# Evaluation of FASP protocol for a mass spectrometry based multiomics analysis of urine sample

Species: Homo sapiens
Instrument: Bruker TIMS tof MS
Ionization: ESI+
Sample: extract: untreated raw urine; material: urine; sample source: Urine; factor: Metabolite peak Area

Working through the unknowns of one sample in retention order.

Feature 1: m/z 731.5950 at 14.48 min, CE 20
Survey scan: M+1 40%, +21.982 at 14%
> 184.0707 100 = C5H15NO4P+
> 731.5945 15 = precursor
> 185.0736 6
> 166.0582 4
> 729.5675 3
> 264.2658 3
> 126.0534 2
> 124.9988 2
> 271.0718 2
> 146.9787 2
> 713.5886 2
> 104.1042 2
> 648.6201 1
> 354.0909 1
> 347.0945 1
> 429.9613 1
> 729.4018 1
> 624.5590 1
> 186.1809 1
Interpretation: Ion formula C41H84N2O6P+; adduct and structure open. This scan alone may not settle the call.

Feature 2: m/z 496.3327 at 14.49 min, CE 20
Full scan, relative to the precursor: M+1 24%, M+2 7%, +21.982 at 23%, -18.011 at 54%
> 184.0693 100
> 496.3328 71 = precursor
> 339.2858 64 = C21H39O3+
> 435.8044 57
> 59.0493 37 = C3H7O+
> 104.1067 35 = C5H14NO+
> 309.2531 26 = C16H38O3P+
> 399.0633 21
> 478.3230 17 = C24H49NO6P+ loss of H2O
> 40.9609 9
> 450.8778 8
> 57.0390 7
> 93.9562 7
> 102.0581 7
> 110.9018 7
> 116.8895 7
> 233.9482 7
> 237.8298 7
> 242.8002 7
> 260.1981 7 = C17H26NO+
> 269.9291 7
> 274.9671 7
> 346.0648 7
> 353.4042 7
> 420.9062 7
> 442.6688 7
> 450.9328 7
> 451.9831 7
> 480.2771 7
Interpretation: Ion formula probably C24H51NO7P+.

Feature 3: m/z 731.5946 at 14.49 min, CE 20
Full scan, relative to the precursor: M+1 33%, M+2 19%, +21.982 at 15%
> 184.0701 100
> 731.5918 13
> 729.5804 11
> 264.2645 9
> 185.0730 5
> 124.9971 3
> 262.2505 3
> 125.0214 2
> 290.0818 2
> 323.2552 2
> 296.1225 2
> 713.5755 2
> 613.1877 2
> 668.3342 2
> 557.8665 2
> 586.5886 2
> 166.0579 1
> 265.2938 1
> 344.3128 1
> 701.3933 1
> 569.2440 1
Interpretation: Ion formula C41H84N2O6P+; adduct and structure open. This scan alone may not settle the call.

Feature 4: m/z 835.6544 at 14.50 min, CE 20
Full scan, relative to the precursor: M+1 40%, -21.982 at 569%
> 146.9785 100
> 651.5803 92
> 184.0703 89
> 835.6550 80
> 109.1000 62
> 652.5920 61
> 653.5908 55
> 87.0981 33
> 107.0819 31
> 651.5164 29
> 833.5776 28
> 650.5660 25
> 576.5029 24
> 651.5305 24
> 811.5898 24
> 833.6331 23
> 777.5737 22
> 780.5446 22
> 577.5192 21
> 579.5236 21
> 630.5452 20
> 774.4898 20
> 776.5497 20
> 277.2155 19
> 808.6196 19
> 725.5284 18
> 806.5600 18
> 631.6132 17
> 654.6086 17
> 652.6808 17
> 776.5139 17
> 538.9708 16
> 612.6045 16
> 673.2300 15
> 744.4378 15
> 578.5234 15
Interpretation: Ion formula probably C47H93N2NaO6P+. This scan alone may not settle the call.

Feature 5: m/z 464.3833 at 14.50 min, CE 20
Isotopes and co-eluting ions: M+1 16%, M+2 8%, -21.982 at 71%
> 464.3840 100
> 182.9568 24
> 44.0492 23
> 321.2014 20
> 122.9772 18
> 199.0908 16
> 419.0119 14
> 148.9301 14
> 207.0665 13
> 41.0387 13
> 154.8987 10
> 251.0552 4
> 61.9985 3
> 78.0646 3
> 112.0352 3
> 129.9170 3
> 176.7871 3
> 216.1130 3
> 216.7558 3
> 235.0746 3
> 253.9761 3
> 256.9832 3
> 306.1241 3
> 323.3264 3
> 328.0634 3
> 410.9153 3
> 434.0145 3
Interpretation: Small ions: 44.0492 C2H6N+, 41.0387 C3H5+.

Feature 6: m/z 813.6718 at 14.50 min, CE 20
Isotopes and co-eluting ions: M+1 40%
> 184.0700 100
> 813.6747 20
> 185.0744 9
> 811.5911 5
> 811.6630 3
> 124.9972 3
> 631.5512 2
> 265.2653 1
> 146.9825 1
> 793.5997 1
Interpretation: Ion formula C47H94N2O6P+; adduct and structure open.

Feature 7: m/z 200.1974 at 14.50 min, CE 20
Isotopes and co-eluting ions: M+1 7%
> 88.0733 100 = C4H10NO+
> 43.0536 83 = C3H7+
> 55.0532 63 = C4H7+
> 44.0116 54 = CH2NO+
> 129.0424 35
> 43.9253 13
> 167.8908 13
> 171.8072 13
Interpretation: C12H26NO+; most likely C12H25NO as [M+H]+. No structure assigned. This scan alone may not settle the call.

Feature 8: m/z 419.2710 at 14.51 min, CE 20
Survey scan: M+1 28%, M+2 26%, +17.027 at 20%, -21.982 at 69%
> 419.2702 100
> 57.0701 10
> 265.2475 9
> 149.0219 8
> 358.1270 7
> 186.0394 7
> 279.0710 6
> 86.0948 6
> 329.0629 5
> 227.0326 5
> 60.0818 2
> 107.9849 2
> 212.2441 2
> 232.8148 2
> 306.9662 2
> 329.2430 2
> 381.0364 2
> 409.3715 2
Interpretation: Small ions: 86.0948 C5H12N+, 60.0818 C3H10N+, 57.0701 C4H9+. Often a marker: 86.0948 (leucine or isoleucine immonium); isomers are possible.

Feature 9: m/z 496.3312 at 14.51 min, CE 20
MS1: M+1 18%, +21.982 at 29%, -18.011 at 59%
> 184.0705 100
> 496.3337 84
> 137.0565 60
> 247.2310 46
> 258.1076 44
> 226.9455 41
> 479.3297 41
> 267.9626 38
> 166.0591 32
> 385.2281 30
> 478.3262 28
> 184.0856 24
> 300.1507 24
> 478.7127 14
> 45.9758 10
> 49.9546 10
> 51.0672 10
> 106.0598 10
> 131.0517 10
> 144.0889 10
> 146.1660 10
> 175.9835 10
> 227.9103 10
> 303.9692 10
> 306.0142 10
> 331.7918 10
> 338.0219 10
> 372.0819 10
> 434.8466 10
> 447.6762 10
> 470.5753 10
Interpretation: Ion formula C24H51NO7P+; adduct and structure open. This scan alone may not settle the call.

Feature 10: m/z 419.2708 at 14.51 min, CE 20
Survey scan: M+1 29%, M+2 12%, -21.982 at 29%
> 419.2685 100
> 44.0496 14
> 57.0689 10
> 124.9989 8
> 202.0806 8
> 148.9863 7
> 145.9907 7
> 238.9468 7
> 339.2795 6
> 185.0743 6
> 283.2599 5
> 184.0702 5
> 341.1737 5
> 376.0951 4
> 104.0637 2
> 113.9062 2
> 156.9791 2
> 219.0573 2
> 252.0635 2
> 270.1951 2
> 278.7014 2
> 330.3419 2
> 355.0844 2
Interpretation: Small ions: 57.0689 C4H9+, 44.0496 C2H6N+.

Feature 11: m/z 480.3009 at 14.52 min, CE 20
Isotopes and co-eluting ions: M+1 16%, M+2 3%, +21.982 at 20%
> 339.2842 100 = C21H39O3+
> 308.2903 20 = C20H38NO+
> 342.0945 17
> 340.2897 16
> 43.0167 16 = C2H3O+
> 206.0192 15 = C6H9NO5P+
> 121.1001 14 = C9H13+
> 192.0227 14
> 195.0650 12 = C10H11O4+
> 478.3229 11
> 401.0976 10
> 83.0853 9 = C6H11+
> 264.2653 9 = C18H34N+
> 477.6736 9
> 137.1319 8 = C10H17+
> 256.0173 8
> 478.6898 7
> 339.1153 6
> 339.3062 6
> 46.0163 3
> 57.0889 3
> 144.8994 3
> 147.1233 3
> 195.0448 3
> 211.0003 3
> 261.1344 3
> 270.2959 3
> 311.8041 3
> 349.3884 3
> 411.4475 3
> 415.4551 3
> 447.4169 3
> 450.6876 3
Interpretation: A weak lead: LPE 18:1, C23H46NO7P, [M+H]+.

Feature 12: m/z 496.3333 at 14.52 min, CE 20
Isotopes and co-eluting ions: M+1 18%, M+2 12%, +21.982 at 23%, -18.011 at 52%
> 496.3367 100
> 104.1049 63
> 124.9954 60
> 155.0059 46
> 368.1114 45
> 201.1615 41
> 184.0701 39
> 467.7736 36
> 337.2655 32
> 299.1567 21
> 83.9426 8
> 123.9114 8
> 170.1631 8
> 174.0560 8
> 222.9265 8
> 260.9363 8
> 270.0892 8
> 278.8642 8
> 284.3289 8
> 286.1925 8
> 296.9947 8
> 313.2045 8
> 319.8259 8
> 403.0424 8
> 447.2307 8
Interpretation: Ion formula probably C24H51NO7P+.

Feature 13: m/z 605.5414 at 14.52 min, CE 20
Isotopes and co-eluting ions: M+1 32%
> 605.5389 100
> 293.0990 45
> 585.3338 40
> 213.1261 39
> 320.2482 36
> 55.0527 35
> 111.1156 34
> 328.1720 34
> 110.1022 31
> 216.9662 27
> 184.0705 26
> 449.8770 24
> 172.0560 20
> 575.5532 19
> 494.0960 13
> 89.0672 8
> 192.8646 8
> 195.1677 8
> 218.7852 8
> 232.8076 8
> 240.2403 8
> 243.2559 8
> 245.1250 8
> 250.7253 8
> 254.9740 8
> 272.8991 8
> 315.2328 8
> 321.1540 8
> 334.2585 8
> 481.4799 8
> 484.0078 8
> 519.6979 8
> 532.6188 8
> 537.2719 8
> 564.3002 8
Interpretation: Small ions: 111.1156 C8H15+, 55.0527 C4H7+.

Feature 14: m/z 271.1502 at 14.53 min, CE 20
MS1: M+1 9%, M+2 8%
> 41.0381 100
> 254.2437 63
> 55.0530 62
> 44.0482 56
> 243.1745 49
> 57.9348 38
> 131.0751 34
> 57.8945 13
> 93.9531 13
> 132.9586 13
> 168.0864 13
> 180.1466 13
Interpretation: Small ions: 55.0530 C4H7+, 44.0482 C2H6N+, 41.0381 C3H5+.

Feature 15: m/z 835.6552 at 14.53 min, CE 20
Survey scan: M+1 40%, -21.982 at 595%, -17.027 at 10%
> 184.0717 100
> 835.6623 73 = precursor
> 651.5086 64
> 385.1677 40
> 663.6862 36
> 653.5971 34
> 652.5857 31
> 789.5358 31
> 264.2679 26
> 598.4909 26
> 55.0530 25 = C4H7+
> 833.6469 23
> 162.0471 23
> 779.5994 23 = C43H85N2NaO6P+ loss of C4H8
> 666.4779 21 = C36H70NNaO6P+
> 804.5428 21
> 652.6129 20
> 695.5279 20
> 148.9226 19
> 392.3925 19
> 655.5203 19
> 606.5542 18
> 777.5829 18 = C43H83N2NaO6P+ loss of C4H10
> 652.5541 18
> 577.4957 17
> 160.9781 17
> 278.9956 17
> 650.5085 17
> 340.2850 16 = C20H38NO3+
> 354.1026 16
> 654.6056 16
> 778.5956 15
> 369.3516 14
> 570.5178 14
> 577.5311 13
> 766.5435 13
Interpretation: Ion formula probably C47H93N2NaO6P+. This scan alone may not settle the call.

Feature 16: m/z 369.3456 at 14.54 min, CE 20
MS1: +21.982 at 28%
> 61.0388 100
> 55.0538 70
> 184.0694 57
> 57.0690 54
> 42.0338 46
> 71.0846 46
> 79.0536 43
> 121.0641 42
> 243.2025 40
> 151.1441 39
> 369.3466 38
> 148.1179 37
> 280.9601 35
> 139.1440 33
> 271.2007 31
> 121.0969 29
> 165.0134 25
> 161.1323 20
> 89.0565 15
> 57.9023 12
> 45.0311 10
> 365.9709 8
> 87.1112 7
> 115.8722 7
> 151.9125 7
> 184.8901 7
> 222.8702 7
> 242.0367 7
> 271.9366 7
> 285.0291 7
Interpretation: Small ions: 71.0846 C5H11+, 57.0690 C4H9+, 55.0538 C4H7+, 42.0338 C2H4N+.
